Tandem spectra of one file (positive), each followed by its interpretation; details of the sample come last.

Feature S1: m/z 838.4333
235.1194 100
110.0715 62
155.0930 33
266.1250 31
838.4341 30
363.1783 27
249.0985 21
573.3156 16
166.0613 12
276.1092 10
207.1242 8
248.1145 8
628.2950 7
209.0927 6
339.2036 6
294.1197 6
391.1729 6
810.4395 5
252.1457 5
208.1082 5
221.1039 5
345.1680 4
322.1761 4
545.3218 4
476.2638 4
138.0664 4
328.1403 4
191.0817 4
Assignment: Fragments with one fitting formula: 155.0930 C6H11N4O+, 110.0715 C5H8N3+. Elutes at 97 s.

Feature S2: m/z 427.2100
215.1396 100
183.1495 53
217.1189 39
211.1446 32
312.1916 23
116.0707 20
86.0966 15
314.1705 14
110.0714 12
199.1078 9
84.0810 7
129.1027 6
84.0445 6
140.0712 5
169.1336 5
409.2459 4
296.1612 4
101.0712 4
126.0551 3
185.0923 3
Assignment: Fragments with one fitting formula: 129.1027 C6H13N2O+, 116.0707 C5H10NO2+, 110.0714 C5H8N3+, 86.0966 C5H12N+, 84.0810 C5H10N+. Elutes at 101 s.

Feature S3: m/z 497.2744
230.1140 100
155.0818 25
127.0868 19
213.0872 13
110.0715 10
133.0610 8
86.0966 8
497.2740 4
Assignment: Fragment formulas: 230.1140 C9H16N3O4+, 155.0818 C7H11N2O2+. Tentatively CCC(C)C(NC(=O)C1CCCN1C(=O)CN)C(=O)N1CCCC1C(=O)NC(CC(N)=O)C(=O)O or a related isomer (C22H36N6O7, [M+H]+). Likely class: Polypeptides. Estimated probability 0.52. Elutes at 99 s.
Possible structures for C22H36N6O7 [M+H]+ (probability): 0.30 CCC(C)C(NC(=O)C1CCCN1C(=O)CN)C(=O)N1CCCC1C(=O)NC(CC(N)=O)C(=O)O; 0.10 CC(C)CC(NC(=O)C1CCCN1C(=O)CN)C(=O)N1CCCC1C(=O)NC(CC(N)=O)C(=O)O (in silico); 0.60 other

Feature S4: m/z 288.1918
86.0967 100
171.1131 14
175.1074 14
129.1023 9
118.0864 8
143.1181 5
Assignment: Fragments: 175.1074 C7H15N2O3+, 171.1131 C8H15N2O2+, 129.1023 C6H13N2O+, 86.0967 C5H12N+. Tentatively Ile-Gly-Val, CCC(C)C(N)C(=O)NCC(=O)NC(C(=O)O)C(C)C or a related isomer (C13H25N3O4, [M+H]+). Estimated probability 0.57. Elutes at 98 s.
Possible structures for C13H25N3O4 [M+H]+ (probability): 0.57 Ile-Gly-Val, CCC(C)C(N)C(=O)NCC(=O)NC(C(=O)O)C(C)C; 0.06 Leu-Gly-Val, CC(C)CC(N)C(=O)NCC(=O)NC(C(=O)O)C(C)C; 0.37 other

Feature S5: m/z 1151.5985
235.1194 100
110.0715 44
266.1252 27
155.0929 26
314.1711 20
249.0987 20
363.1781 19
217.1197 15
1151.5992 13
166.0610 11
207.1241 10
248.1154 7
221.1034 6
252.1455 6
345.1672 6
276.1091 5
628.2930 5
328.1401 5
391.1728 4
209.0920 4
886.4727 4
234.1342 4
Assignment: Fragments with one fitting formula: 166.0610 C7H8N3O2+, 155.0929 C6H11N4O+, 110.0715 C5H8N3+. Elutes at 97 s.

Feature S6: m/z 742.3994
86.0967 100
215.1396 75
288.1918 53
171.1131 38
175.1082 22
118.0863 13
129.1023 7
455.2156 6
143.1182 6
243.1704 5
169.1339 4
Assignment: Fragments with one fitting formula: 171.1131 C8H15N2O2+, 143.1182 C7H15N2O+, 129.1023 C6H13N2O+, 118.0863 C5H12NO2+, 86.0967 C5H12N+. Elutes at 102 s.

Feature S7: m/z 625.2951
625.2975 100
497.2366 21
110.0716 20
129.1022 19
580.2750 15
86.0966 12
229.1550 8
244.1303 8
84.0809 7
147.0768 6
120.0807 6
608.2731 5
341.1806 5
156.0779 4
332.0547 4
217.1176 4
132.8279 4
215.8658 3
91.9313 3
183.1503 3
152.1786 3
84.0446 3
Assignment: Ion C29H42N6NaO8+, likely [M+Na]+ of C29H42N6O8; structure open. A better scan would help confirm this. Estimated probability 0.87. Elutes at 108 s.
Possible structures for C29H42N6O8 [M+Na]+ (probability): 0.43 CC(C)C(N)C(=O)N1CCCC1C(=O)NC(Cc1ccc(O)cc1)C(=O)N1CCCC1C(=O)NC(CCC(N)=O)C(=O)O; 0.03 CC(C)C(NC(=O)C1CCCN1)C(=O)NC(Cc1ccc(O)cc1)C(=O)N1CCCC1C(=O)NC(CCC(N)=O)C(=O)O (in silico); 0.54 other

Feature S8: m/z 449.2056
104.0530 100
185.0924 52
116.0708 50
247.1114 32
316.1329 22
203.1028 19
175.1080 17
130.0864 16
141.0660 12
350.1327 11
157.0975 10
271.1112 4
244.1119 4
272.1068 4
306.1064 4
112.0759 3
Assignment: Fragments: 185.0924 C8H13N2O3+, 104.0530 C4H10NS+. Tentatively CSCCC(NC(=O)C(NC(=O)C(N)C(C)O)C(C)O)C(=O)N1CCCC1C(=O)O or a related isomer (C18H32N4O7S, [M+H]+). Likely class: Carboxylic acids and derivatives. Estimated probability 0.55. Elutes at 93 s.
Possible structures for C18H32N4O7S [M+H]+ (probability): 0.55 CSCCC(NC(=O)C(NC(=O)C(N)C(C)O)C(C)O)C(=O)N1CCCC1C(=O)O; 0.45 other

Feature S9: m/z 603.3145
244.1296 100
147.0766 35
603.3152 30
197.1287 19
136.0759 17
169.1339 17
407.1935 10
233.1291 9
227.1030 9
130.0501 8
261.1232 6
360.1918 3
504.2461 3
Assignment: Fragment formulas: 244.1296 C10H18N3O4+, 197.1287 C10H17N2O2+, 147.0766 C5H11N2O3+. Likely CC(C)C(N)C(=O)N1CCCC1C(=O)NC(Cc1ccc(O)cc1)C(=O)N1CCCC1C(=O)NC(CCC(N)=O)C(=O)O or a close isomer (C29H42N6O8, [M+H]+). Likely class: Polypeptides. Estimated probability 0.78. Elutes at 105 s.
Possible structures for C29H42N6O8 [M+H]+ (probability): 0.78 CC(C)C(N)C(=O)N1CCCC1C(=O)NC(Cc1ccc(O)cc1)C(=O)N1CCCC1C(=O)NC(CCC(N)=O)C(=O)O; 0.22 other

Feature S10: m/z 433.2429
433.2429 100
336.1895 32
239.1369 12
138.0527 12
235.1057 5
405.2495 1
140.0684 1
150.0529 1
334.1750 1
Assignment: Peaks explained: 336.1895 C15H27N3NaO4+, 239.1369 C10H20N2NaO3+. Tentatively CC(C)C(N)C(=O)NC(C(=O)N1CCCC1C(=O)N1CCCC1C(=O)O)C(C)C or a related isomer (C20H34N4O5, [M+Na]+). Likely class: Polypeptides. Estimated probability 0.67. Elutes at 93 s.
Possible structures for C20H34N4O5 [M+Na]+ (probability): 0.67 CC(C)C(N)C(=O)NC(C(=O)N1CCCC1C(=O)N1CCCC1C(=O)O)C(C)C; 0.33 other

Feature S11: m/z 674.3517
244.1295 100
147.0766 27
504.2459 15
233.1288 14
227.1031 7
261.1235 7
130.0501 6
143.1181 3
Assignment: Ion C30H49N7NaO9+, likely [M+Na]+ of C30H49N7O9; structure open. This ion alone may not settle the call. Estimated probability 0.84. Elutes at 110 s.

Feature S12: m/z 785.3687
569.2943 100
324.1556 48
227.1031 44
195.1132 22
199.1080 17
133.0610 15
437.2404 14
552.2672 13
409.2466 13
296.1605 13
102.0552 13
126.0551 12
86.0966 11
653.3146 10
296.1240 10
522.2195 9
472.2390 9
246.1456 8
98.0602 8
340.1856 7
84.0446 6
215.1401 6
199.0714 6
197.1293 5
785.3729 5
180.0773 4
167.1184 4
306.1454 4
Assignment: Fragment formulas: 409.2466 C21H29N8O+, 324.1556 C15H22N3O5+, 227.1031 C10H15N2O4+, 199.1080 C9H15N2O3+, 195.1132 C10H15N2O2+, 133.0610 C4H9N2O3+. Ion C33H53N8O14+, likely [M+H]+ of C33H52N8O14; structure open. Estimated probability 0.81. Elutes at 106 s.

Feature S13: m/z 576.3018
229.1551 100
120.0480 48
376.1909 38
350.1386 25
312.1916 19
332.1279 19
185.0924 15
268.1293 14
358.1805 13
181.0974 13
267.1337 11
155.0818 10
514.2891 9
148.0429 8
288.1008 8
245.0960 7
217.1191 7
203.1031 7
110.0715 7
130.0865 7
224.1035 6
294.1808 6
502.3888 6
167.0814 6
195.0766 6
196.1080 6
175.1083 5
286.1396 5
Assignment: Fragments with one fitting formula: 167.0814 C8H11N2O2+, 155.0818 C7H11N2O2+, 130.0865 C6H12NO2+, 110.0715 C5H8N3+. Elutes at 102 s.

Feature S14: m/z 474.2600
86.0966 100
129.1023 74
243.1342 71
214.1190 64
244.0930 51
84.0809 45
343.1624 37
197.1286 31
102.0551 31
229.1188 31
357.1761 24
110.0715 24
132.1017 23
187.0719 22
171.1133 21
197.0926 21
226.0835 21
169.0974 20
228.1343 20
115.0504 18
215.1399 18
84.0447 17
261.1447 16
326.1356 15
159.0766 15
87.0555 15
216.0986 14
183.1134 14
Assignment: Ranked ion formulas (unconfirmed): C25H36N3O6+, score 0.52. Top candidate: [M+H]+ of C25H35N3O6. If C25H36N3O6+: fragments: 129.1023 C6H13N2O+, 86.0966 C5H12N+. Elutes at 96 s.

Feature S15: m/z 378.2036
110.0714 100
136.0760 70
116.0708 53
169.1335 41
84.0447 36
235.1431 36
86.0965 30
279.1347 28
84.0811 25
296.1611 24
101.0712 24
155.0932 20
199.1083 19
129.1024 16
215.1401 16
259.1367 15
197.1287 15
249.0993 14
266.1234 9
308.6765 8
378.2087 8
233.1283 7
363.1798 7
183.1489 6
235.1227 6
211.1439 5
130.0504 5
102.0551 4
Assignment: Fragment formulas: 136.0760 C8H10NO+, 116.0708 C5H10NO2+, 110.0714 C5H8N3+. Tentatively Tyr-Val-Pro, CC(C)C(NC(=O)C(N)Cc1ccc(O)cc1)C(=O)N1CCCC1C(=O)O or a related isomer (C19H27N3O5, [M+H]+). Estimated probability 0.51. Elutes at 93 s.
Possible structures for C19H27N3O5 [M+H]+ (probability): 0.10 Tyr-Val-Pro, CC(C)C(NC(=O)C(N)Cc1ccc(O)cc1)C(=O)N1CCCC1C(=O)O; 0.09 Val-Tyr-Pro, CC(C)C(N)C(=O)NC(Cc1ccc(O)cc1)C(=O)N1CCCC1C(=O)O; 0.81 other

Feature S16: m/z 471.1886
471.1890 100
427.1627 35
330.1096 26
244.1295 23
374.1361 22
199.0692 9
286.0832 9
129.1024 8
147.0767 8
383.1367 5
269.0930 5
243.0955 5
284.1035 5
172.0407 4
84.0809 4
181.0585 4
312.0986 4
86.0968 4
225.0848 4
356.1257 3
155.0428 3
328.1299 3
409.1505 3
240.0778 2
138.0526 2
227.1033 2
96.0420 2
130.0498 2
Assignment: Main product ions: 427.1627 C16H28N4NaO6S+, 330.1096 C11H21N3NaO5S+. Likely CSCCC(NC(=O)C(NC(=O)C(N)C(C)O)C(C)O)C(=O)N1CCCC1C(=O)O or a close isomer (C18H32N4O7S, [M+Na]+). Likely class: Carboxylic acids and derivatives. Estimated probability 0.74. Elutes at 93 s.
Possible structures for C18H32N4O7S [M+Na]+ (probability): 0.74 CSCCC(NC(=O)C(NC(=O)C(N)C(C)O)C(C)O)C(=O)N1CCCC1C(=O)O; 0.26 other

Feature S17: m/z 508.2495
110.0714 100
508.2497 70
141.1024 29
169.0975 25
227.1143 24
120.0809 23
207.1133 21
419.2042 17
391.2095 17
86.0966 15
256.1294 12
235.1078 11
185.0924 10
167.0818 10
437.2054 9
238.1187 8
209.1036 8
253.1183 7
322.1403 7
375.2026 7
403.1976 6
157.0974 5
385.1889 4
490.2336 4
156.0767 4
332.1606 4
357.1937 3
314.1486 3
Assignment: Fragments with one fitting formula: 169.0975 C8H13N2O2+, 141.1024 C7H13N2O+, 120.0809 C8H10N+, 110.0714 C5H8N3+, 86.0966 C5H12N+. Elutes at 102 s.

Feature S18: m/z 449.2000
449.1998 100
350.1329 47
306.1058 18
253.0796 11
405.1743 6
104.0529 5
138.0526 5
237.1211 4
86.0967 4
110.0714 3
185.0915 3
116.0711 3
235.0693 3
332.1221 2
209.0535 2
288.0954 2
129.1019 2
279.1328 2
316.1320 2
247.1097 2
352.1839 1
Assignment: Tentative composition C19H30N4NaO7+. A better scan would help confirm this. Estimated probability 0.52. Elutes at 101 s.

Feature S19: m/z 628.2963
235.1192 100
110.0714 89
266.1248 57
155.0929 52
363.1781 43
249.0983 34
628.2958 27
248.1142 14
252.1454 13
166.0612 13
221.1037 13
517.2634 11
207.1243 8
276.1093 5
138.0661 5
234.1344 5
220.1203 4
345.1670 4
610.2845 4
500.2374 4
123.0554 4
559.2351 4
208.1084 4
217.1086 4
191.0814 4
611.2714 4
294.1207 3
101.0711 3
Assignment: Main product ions: 363.1781 C16H23N6O4+, 249.0983 C11H13N4O3+, 235.1192 C11H15N4O2+, 166.0612 C7H8N3O2+, 155.0929 C6H11N4O+, 110.0714 C5H8N3+. Ion C27H38N11O7+, likely [M+H]+ of C27H37N11O7; structure open. Estimated probability 0.90. Elutes at 95 s.
Possible structures for C27H37N11O7 [M+H]+ (probability): 0.20 NC(=O)CCC1NC(=O)C(Cc2cnc[nH]2)NC(=O)C2CCCN2C(=O)C(CCC(N)=O)NC(=O)C(Cc2cnc[nH]2)NC1=O (in silico); 0.80 other

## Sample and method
Organism or sample type: Bacillus subtilis
Acquired on: Q Exactive
Material: whole cells
Medium: LB
Title: Bacilus subtilis fungus interaction II
MassIVE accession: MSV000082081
